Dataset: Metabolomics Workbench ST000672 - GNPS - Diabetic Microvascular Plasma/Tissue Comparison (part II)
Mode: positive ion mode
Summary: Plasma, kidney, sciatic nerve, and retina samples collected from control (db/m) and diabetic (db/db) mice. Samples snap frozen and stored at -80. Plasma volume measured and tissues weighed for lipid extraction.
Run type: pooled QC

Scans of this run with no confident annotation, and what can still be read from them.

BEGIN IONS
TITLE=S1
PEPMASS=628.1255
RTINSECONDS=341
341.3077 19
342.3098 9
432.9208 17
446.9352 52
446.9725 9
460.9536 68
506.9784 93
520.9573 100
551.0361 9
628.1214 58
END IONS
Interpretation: Likely inorganic or metal-containing ion. Estimated probability 0.80.

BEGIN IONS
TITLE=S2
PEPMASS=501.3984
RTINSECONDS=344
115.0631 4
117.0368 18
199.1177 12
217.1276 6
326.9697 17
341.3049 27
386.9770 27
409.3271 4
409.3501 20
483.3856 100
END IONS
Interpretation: Candidate ion formulas, none certain: C32H53O4+ (score 0.59, explains 44%). Top candidate: [M+H]+ of C32H52O4. Under C32H53O4+: main product ions: 483.3856 C32H51O3+, 409.3501 C29H45O+, 341.3049 C21H41O3+.

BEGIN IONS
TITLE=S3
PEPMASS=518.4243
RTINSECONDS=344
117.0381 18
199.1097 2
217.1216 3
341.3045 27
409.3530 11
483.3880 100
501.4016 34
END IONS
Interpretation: Precursor loses H2O + NH3 to 483.3880. Candidate ion formulas, none certain: C29H60NO4S+ (score 0.67, explains 79%). Under C29H60NO4S+: main product ions: 501.4016 C29H57O4S+, 483.3880 C29H55O3S+, 409.3530 C26H49OS+, 341.3045 C21H41O3+, 117.0381 C5H9OS+.

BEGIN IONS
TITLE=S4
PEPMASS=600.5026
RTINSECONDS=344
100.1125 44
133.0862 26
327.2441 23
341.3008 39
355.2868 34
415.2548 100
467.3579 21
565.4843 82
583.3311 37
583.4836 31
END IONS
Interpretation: By mass alone: 100.1125 C6H14N+.

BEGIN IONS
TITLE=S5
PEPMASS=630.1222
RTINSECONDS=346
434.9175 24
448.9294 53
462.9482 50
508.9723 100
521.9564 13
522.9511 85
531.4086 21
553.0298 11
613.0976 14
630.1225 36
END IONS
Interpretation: Likely inorganic or metal-containing ion. Estimated probability 0.80.

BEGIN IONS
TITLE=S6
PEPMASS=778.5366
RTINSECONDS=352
146.9817 1 C2H5NaO4P+
184.0725 1
573.4883 3
595.4719 13
719.4642 15 C39H69NaO8P+ (loss of C3H9N)
778.5368 100 precursor
END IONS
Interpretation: Best ion formula, uncertain: C42H78NNaO8P+. Estimated probability 0.51.

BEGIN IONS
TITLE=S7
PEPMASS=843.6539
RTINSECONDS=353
184.0735 11 C5H15NO4P+
756.5546 100 C42H79NO8P+ (loss of C5H13N)
785.5817 6 C43H82N2O8P+ (loss of C4H10)
843.6635 5 precursor
END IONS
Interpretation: Ion C47H92N2O8P+, likely [M+NH4]+ of C47H88NO8P; structure open. Estimated probability 0.82.

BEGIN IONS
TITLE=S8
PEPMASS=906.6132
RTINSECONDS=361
341.3041 2
629.5512 100 C41H73O4+
889.5817 14 C47H86O13P+ (loss of NH3)
906.6058 22 precursor
END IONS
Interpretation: A weak lead: PI 38:3, C47H85O13P, [M+NH4]+. Estimated probability 0.50.
